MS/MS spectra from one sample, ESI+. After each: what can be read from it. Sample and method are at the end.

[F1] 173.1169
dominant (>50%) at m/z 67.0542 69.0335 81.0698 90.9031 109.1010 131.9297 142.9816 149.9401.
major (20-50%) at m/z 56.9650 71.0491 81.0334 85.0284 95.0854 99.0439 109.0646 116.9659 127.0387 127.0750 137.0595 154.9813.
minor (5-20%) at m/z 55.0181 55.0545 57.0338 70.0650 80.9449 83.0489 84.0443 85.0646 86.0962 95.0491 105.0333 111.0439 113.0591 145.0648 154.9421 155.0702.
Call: Neutral losses: C2H6O to 127.0750, CH2O2 + H2O to 109.1010. Small ions: 127.0750 C7H11O2+, 113.0591 C6H9O2+, 109.1010 C8H13+, 99.0439 C5H7O2+, 95.0854 C7H11+, 85.0646 C5H9O+, 85.0284 C4H5O2+, 83.0489 C5H7O+, 81.0698 C6H9+, 71.0491 C4H7O+, 69.0335 C4H5O+, 67.0542 C5H7+, 57.0338 C3H5O+, 55.0545 C4H7+, 55.0181 C3H3O+. No confident formula. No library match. Observed at 1.6 min.

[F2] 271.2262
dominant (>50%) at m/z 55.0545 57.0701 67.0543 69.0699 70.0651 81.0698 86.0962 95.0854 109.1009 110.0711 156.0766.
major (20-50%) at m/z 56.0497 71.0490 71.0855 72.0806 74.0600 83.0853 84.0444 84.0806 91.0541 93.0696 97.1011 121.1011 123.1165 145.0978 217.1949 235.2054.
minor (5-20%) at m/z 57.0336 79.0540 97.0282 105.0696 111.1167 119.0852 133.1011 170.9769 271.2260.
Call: Neutral losses: 2 H2O to 235.2054, 3 H2O to 217.1949. Small ions: 123.1165 C9H15+, 111.1167 C8H15+, 109.1009 C8H13+, 97.1011 C7H13+, 95.0854 C7H11+, 83.0853 C6H11+, 81.0698 C6H9+, 71.0855 C5H11+, 71.0490 C4H7O+, 70.0651 C4H8N+, 69.0699 C5H9+, 67.0543 C5H7+, 57.0701 C4H9+, 57.0336 C3H5O+, 56.0497 C3H6N+, 55.0545 C4H7+. No confident formula. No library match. Observed at 1.6 min.

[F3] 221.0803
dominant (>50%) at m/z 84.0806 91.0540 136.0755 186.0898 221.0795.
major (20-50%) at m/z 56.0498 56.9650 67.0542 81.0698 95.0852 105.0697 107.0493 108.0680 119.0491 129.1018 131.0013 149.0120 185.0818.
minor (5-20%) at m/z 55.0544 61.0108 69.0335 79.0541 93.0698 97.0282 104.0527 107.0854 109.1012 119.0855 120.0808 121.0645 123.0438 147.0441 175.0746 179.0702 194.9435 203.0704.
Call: Neutral losses: H2O to 203.0704, C2H2O to 179.0702, CH2O2 to 175.0746. Small ions: 129.1018 C6H13N2O+, 123.0438 C7H7O2+, 121.0645 C8H9O+, 119.0855 C9H11+, 109.1012 C8H13+, 107.0854 C8H11+, 107.0493 C7H7O+, 105.0697 C8H9+, 97.0282 C5H5O2+, 95.0852 C7H11+, 93.0698 C7H9+, 91.0540 C7H7+, 84.0806 C5H10N+, 81.0698 C6H9+, 79.0541 C6H7+, 69.0335 C4H5O+, 67.0542 C5H7+, 56.0498 C3H6N+, 55.0544 C4H7+. No confident formula. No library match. Observed at 1.6 min.

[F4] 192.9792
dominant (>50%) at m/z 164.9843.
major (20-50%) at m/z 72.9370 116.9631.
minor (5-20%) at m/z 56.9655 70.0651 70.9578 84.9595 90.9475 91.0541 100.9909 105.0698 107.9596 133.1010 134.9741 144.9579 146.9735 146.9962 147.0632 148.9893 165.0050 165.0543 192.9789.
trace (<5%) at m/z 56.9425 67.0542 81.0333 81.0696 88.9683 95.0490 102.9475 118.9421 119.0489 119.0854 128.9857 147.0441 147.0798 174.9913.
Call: Reads as iron adduct ion (FeC4H9O5+). Observed at 1.6 min.

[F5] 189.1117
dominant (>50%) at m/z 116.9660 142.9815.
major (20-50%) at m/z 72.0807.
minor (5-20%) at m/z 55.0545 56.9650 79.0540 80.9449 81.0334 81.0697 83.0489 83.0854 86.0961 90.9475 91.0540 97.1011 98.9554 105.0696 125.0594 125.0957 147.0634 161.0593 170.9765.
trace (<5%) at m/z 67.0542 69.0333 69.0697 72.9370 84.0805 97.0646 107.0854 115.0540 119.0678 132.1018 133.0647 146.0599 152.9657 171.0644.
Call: Neutral losses: CH2O2 + H2O to 125.0957. Small ions: 125.0957 C8H13O+, 97.1011 C7H13+, 86.0961 C5H12N+, 83.0854 C6H11+, 83.0489 C5H7O+, 81.0697 C6H9+, 72.0807 C4H10N+, 55.0545 C4H7+. No confident formula. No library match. Observed at 1.6 min.

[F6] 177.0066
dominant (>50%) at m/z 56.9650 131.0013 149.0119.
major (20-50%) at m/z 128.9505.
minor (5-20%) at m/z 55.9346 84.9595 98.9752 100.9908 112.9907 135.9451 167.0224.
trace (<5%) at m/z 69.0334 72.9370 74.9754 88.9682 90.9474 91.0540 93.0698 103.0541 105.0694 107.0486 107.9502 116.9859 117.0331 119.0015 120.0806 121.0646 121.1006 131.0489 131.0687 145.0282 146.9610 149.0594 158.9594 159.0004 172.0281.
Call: Likely inorganic or metal-containing ion. Observed at 1.6 min.

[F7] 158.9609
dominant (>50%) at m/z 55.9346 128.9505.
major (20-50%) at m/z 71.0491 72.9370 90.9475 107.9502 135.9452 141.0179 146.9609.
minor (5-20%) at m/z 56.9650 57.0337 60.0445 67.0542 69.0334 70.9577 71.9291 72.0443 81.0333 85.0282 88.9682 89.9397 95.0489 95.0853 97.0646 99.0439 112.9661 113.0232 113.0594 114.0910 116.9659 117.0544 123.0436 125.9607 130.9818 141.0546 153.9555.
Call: Likely inorganic or metal-containing ion. Observed at 1.6 min.

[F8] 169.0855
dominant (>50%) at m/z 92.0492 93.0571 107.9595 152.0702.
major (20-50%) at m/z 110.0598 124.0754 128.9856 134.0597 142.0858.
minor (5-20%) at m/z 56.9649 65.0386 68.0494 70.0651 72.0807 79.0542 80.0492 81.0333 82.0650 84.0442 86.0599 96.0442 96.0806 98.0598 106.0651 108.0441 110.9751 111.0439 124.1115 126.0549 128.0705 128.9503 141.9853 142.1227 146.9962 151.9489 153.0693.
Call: Small ions: 128.0705 C6H10NO2+, 126.0549 C6H8NO2+, 124.0754 C7H10NO+, 111.0439 C6H7O2+, 110.0598 C6H8NO+, 108.0441 C6H6NO+, 106.0651 C7H8N+, 98.0598 C5H8NO+, 96.0806 C6H10N+, 96.0442 C5H6NO+, 92.0492 C6H6N+, 81.0333 C5H5O+, 79.0542 C6H7+, 65.0386 C5H5+. No confident formula. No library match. Observed at 1.6 min.

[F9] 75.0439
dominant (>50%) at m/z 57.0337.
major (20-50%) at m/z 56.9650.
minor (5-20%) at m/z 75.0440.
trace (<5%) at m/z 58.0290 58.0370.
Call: Likely formula C3H6O2 ([M+H]+, ion C3H7O2+). Observed at 1.7 min.
Candidates, with the chance of each: propionate, CCC(=O)O as [M+H]+: 0.21; Reuterin, O=CCCO as [M+H]+: 0.13; Hydroxyacetone, CC(=O)CO as [M+H]+: 0.11; Glycerol, OCC(O)CO as [M+H-H2O]+: 0.05; not listed: 0.50
Annotated peaks: 75.0440 = precursor; 57.0337 = C3H5O+

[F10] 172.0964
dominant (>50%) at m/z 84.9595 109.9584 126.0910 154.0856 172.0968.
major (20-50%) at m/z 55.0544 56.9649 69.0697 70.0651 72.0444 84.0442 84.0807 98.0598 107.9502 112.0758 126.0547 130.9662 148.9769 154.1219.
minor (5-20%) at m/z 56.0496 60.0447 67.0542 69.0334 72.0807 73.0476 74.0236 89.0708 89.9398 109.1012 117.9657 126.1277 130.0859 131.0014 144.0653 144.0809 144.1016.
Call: Likely formula C8H13NO3 ([M+H]+, ion C8H14NO3+). Observed at 1.7 min.
Annotated peaks: 172.0968 = precursor; 154.0856 = C8H12NO2+; 144.1016 = C7H14NO2+; 144.0653 = C6H10NO3+; 130.0859 = C6H12NO2+; 126.0910 = C7H12NO+; 126.0547 = C6H8NO2+; 112.0758 = C6H10NO+; 98.0598 = C5H8NO+; 84.0807 = C5H10N+; 84.0442 = C4H6NO+; 74.0236 = C2H4NO2+; 72.0807 = C4H10N+; 72.0444 = C3H6NO+; 70.0651 = C4H8N+; 69.0697 = C5H9+; 69.0334 = C4H5O+; 67.0542 = C5H7+; 60.0447 = C2H6NO+; 56.0496 = C3H6N+; 55.0544 = C4H7+

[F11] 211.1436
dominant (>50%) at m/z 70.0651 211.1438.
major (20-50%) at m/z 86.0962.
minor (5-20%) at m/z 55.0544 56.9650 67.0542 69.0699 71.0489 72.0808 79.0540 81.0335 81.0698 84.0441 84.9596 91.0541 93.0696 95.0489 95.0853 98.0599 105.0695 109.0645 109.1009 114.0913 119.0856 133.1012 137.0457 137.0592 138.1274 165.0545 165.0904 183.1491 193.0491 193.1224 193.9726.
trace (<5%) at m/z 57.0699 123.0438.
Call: [M+H]+ of C11H18N2O2; probably Cyclo(proline-leucine), CC(C)CC1NC(=O)C2CCCN2C1=O or a near isomer. Observed at 1.7 min.
Candidates for C11H18N2O2 [M+H]+, with the chance of each: Cyclo(proline-leucine), CC(C)CC1NC(=O)C2CCCN2C1=O: 0.48; not listed: 0.52
Annotated peaks: 211.1438 = precursor; 183.1491 = C10H19N2O+; 165.0904 = C10H13O2+; 138.1274 = C9H16N+; 137.0592 = C8H9O2+; 133.1012 = C10H13+; 123.0438 = C7H7O2+; 119.0856 = C9H11+; 114.0913 = C6H12NO+; 109.1009 = C8H13+; 109.0645 = C7H9O+; 105.0695 = C8H9+; 98.0599 = C5H8NO+; 95.0853 = C7H11+; 95.0489 = C6H7O+; 93.0696 = C7H9+; 91.0541 = C7H7+; 86.0962 = C5H12N+; 84.0441 = C4H6NO+; 81.0698 = C6H9+; 81.0335 = C5H5O+; 79.0540 = C6H7+; 72.0808 = C4H10N+; 71.0489 = C4H7O+; 70.0651 = C4H8N+; 69.0699 = C5H9+; 67.0542 = C5H7+; 57.0699 = C4H9+; 55.0544 = C4H7+

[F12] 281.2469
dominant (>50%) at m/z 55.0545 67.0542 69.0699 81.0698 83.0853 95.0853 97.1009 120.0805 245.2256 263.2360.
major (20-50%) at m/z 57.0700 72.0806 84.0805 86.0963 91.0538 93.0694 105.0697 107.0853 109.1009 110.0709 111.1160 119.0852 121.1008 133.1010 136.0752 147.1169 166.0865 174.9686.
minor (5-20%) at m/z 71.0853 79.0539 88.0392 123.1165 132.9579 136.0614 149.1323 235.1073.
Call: Neutral losses: H2O to 263.2360, 2 H2O to 245.2256. Small ions: 149.1323 C11H17+, 123.1165 C9H15+, 121.1008 C9H13+, 111.1160 C8H15+, 109.1009 C8H13+, 107.0853 C8H11+, 97.1009 C7H13+, 95.0853 C7H11+, 93.0694 C7H9+, 83.0853 C6H11+, 81.0698 C6H9+, 79.0539 C6H7+, 72.0806 C4H10N+, 71.0853 C5H11+, 69.0699 C5H9+, 67.0542 C5H7+, 57.0700 C4H9+, 55.0545 C4H7+. No confident formula. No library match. Observed at 1.7 min.

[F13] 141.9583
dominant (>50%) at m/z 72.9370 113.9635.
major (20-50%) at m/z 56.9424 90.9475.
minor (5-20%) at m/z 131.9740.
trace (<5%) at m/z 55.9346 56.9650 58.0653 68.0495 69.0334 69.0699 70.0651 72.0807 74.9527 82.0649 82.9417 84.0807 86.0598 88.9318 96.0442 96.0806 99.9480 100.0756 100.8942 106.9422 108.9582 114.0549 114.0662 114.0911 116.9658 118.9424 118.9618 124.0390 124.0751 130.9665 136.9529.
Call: Likely inorganic or metal-containing ion. Observed at 1.8 min.

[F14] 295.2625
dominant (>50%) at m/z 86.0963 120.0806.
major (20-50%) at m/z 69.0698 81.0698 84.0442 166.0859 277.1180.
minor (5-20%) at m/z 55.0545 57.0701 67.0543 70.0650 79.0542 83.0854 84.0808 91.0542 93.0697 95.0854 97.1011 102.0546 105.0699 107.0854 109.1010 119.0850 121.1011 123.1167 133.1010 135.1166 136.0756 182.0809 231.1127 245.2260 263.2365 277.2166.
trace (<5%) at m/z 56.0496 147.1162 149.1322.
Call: Neutral losses: CH4O to 263.2365. Small ions: 135.1166 C10H15+, 123.1167 C9H15+, 121.1011 C9H13+, 109.1010 C8H13+, 107.0854 C8H11+, 97.1011 C7H13+, 95.0854 C7H11+, 93.0697 C7H9+, 91.0542 C7H7+, 86.0963 C5H12N+, 84.0808 C5H10N+, 84.0442 C4H6NO+, 83.0854 C6H11+, 81.0698 C6H9+, 79.0542 C6H7+, 70.0650 C4H8N+, 69.0698 C5H9+, 67.0543 C5H7+, 57.0701 C4H9+, 55.0545 C4H7+. No confident formula. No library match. Observed at 1.8 min.

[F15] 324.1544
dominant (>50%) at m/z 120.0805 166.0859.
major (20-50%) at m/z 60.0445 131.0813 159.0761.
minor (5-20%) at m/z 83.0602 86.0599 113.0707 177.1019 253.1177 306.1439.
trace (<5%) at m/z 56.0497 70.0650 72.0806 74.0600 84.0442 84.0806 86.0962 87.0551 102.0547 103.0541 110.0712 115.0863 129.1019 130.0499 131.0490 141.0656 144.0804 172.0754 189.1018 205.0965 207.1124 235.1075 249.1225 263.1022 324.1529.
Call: [M+H]+ of C15H21N3O5; probably Ala-Ser-Phe, CC(N)C(=O)NC(CO)C(=O)NC(Cc1ccccc1)C(=O)O or a near isomer. Class: Polypeptides. Observed at 1.8 min.
Candidates for C15H21N3O5 [M+H]+, with the chance of each: Ala-Ser-Phe, CC(N)C(=O)NC(CO)C(=O)NC(Cc1ccccc1)C(=O)O: 0.77; not listed: 0.23
Annotated peaks: 324.1529 = precursor; 306.1439 = C15H20N3O4+; 253.1177 = C12H17N2O4+; 207.1124 = C11H15N2O2+; 177.1019 = C10H13N2O+; 166.0859 = C9H12NO2+; 159.0761 = C6H11N2O3+; 131.0813 = C5H11N2O2+; 120.0805 = C8H10N+; 113.0707 = C5H9N2O+; 86.0962 = C5H12N+; 86.0599 = C4H8NO+; 83.0602 = C4H7N2+; 60.0445 = C2H6NO+

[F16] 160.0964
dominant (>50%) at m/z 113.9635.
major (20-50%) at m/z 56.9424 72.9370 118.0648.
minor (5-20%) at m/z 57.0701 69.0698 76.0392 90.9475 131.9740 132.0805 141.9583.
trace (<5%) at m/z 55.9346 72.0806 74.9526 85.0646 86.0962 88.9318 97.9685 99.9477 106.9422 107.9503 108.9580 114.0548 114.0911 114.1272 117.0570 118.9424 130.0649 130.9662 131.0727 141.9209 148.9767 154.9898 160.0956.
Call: Best ion formula, uncertain: C7H14NO3+. Much of the strong signal is not assigned to this ion. Observed at 1.8 min.

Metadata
Organism or sample type: Mus musculus
MS platform: Q Exactive
Method: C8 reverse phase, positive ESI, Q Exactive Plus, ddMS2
Material: stomach tissue
Project: Mice GIMap Stomach Positive
